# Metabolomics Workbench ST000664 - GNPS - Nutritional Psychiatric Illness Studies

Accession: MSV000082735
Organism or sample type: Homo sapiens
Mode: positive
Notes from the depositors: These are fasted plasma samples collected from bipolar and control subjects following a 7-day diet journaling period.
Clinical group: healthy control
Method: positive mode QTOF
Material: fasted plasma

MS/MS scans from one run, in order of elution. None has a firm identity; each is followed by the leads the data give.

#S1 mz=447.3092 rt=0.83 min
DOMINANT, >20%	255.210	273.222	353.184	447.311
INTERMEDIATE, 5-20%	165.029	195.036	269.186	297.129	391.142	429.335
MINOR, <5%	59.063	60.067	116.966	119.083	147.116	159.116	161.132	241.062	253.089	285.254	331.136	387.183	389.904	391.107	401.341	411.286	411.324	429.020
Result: Ion formula probably C27H43O5+. This scan alone may not settle the call.

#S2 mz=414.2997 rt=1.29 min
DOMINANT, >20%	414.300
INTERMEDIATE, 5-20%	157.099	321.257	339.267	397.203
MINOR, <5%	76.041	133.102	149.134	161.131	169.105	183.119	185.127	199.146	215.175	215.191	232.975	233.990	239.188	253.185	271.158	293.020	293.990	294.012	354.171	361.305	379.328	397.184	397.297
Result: Ion formula C26H40NO3+; adduct and structure open.

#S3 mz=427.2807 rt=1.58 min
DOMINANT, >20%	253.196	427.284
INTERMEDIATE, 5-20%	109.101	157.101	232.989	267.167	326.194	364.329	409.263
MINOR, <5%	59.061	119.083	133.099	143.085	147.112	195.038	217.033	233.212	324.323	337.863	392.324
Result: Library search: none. Formula: undetermined. Small ions: 157.101 C12H13+, 147.112 C6H15N2O2+, 109.101 C8H13+.

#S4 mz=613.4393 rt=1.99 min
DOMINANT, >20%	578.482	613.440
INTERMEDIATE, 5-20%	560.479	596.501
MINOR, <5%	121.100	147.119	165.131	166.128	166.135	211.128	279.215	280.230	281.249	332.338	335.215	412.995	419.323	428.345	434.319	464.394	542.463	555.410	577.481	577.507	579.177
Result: Ion formula probably C36H62NaO6+. This ion alone may not settle the call.

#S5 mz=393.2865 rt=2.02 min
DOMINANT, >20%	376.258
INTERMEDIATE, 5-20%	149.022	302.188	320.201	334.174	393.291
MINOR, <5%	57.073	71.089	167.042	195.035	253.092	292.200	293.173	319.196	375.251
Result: Ion formula probably C21H37N4O3+. Confidence 0.68.
Candidates for C21H33N3O3 [M+NH4]+, with the chance of each: CC(C)(C)C(=O)Nc1cc(NC(=O)C(C)(C)C)cc(NC(=O)C(C)(C)C)c1, p=0.50 | none of these, p=0.50

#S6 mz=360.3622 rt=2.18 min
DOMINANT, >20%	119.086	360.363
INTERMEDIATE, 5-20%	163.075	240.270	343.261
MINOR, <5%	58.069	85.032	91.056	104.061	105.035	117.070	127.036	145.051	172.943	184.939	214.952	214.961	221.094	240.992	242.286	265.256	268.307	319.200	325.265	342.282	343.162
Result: Ion formula C25H46N+; adduct and structure open. This scan alone may not settle the call.

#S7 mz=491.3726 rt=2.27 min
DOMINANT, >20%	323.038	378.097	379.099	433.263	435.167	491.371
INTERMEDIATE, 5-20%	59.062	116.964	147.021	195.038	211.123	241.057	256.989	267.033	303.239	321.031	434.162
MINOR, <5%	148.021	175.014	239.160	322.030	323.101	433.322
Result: Ion formula probably C30H51O5+. Much of the strong signal is not assigned to this ion.

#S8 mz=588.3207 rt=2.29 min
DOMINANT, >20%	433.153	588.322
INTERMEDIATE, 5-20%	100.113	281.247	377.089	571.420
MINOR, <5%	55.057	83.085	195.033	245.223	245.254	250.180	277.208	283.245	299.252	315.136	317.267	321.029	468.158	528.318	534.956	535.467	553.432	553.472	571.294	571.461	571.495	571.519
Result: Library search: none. Formula: undetermined. Losses from the precursor: NH3 to 571.294. Small ions: 100.113 C6H14N+.

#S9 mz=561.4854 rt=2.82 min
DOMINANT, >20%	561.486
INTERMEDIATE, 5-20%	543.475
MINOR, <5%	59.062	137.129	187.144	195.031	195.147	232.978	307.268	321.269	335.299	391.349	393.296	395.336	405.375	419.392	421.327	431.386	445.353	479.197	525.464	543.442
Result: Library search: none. Formula: undetermined. Losses from the precursor: H2O to 543.475, 2 H2O to 525.464.

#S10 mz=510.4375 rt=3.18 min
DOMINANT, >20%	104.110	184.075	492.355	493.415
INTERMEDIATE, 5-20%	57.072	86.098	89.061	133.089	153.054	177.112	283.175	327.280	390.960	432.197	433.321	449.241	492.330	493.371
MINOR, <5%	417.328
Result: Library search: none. Formula: undetermined. Losses from the precursor: NH3 to 493.415. Small ions: 89.061 C4H9O2+.

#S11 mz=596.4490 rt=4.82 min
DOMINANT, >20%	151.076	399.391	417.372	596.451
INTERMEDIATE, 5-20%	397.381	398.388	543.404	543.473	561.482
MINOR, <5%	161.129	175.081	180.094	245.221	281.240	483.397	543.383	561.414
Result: C34H62NO7+; most likely C34H58O7 as [M+NH4]+. No structure assigned. This scan alone may not settle the call. Confidence 0.91.
Candidates for C34H58O7 [M+NH4]+, with the chance of each: Cc1c(OC2OC(CO)C(O)C(O)C2O)cc2c(c1C)OC(C)(CCCC(C)CCCC(C)CCCC(C)C)CC2 (in silico), p=0.07 | Cc1c(C)c2c(c(C3OC(CO)C(O)C(O)C3O)c1O)CCC(C)(CCCC(C)CCCC(C)CCCC(C)C)O2, p=0.04 | none of these, p=0.89

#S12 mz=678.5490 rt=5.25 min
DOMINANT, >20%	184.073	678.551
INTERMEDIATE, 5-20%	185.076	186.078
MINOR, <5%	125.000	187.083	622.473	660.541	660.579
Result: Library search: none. Ranked ion formulas (unconfirmed): C36H77N3O6P+ 0.24.

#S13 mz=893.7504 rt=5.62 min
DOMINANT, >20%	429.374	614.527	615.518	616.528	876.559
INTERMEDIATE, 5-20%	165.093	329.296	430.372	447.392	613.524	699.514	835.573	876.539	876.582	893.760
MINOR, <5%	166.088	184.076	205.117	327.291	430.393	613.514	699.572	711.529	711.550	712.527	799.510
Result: Ion formula probably C58H101O6+. This scan alone may not settle the call.

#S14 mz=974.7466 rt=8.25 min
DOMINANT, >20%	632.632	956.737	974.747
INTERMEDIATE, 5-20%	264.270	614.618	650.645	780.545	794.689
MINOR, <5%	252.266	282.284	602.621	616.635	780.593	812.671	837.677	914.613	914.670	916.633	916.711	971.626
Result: Assigned ions: 956.737 C54H102NO12+, 650.645 C42H84NO3+, 632.632 C42H82NO2+, 264.270 C18H34N+. A weak lead: Hex2Cer 42:1;O2, C54H103NO13, [M+H]+. Confidence 0.53.

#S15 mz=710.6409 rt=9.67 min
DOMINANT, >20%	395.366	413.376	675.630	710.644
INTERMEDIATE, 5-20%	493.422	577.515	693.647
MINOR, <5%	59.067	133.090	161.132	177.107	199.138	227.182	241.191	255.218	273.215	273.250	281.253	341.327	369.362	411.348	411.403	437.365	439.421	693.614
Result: Peaks explained: 413.376 C29H49O+, 395.366 C29H47+. Ion formula probably C47H84NO3+. Confidence 0.53.
